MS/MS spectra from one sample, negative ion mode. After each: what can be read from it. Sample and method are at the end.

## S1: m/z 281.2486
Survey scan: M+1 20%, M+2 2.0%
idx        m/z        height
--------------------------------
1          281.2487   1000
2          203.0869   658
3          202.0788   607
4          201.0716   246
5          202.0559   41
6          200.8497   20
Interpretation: Composition C18H33O2-; not identified further. Much of the strong signal is not assigned to this ion. Eluted at 181 s. CE 40.

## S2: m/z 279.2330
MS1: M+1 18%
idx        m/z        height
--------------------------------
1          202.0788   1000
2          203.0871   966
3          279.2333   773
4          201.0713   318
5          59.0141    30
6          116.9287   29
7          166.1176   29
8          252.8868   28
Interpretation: Best ion formula, uncertain: C18H31O2-. Much of the strong signal is not assigned to this ion. Eluted at 180 s. CE 40.

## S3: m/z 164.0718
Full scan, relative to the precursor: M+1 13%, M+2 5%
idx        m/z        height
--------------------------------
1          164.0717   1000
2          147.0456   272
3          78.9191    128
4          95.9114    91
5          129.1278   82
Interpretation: C9H10NO2-; most likely C9H11NO2 as [M-H]-. No structure assigned. Eluted at 181 s. CE 10.

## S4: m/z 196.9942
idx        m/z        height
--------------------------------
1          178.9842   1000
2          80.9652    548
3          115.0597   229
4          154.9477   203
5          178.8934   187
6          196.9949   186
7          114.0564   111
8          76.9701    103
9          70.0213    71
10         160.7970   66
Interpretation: Likely inorganic or metal-containing ion. The spectrum may be mixed. Eluted at 179 s. CE 40.

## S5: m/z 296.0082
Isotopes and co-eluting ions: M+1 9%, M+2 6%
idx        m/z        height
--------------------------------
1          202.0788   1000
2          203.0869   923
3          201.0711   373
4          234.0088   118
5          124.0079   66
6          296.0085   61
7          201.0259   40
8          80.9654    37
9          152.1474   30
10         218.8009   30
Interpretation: Composition C8H10NO9S-; not identified further. This scan alone may not settle the call. Much of the strong signal is not assigned to this ion. Eluted at 182 s. CE 40.

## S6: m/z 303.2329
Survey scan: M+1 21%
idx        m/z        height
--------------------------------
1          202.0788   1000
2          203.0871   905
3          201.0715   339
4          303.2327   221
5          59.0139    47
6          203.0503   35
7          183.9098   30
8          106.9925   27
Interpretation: Best ion formula, uncertain: C20H31O2-. Much of the strong signal is not assigned to this ion. Eluted at 180 s. CE 40.

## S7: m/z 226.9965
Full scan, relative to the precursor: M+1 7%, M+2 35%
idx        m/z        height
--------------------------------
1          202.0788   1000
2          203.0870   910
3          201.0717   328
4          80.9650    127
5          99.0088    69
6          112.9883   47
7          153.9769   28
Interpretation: Best ion formula, uncertain: C6H8ClO7-. This ion alone may not settle the call. Much of the strong signal is not assigned to this ion. Eluted at 181 s. CE 40.

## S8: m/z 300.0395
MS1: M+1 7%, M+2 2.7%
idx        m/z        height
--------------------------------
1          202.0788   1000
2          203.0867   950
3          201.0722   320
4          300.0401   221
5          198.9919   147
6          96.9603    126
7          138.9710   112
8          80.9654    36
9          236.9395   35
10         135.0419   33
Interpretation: Composition C8H14NO9S-; not identified further. Much of the strong signal is not assigned to this ion. Eluted at 182 s. CE 40.

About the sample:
MS platform: Thermo Orbitrap Exploris 120
Sample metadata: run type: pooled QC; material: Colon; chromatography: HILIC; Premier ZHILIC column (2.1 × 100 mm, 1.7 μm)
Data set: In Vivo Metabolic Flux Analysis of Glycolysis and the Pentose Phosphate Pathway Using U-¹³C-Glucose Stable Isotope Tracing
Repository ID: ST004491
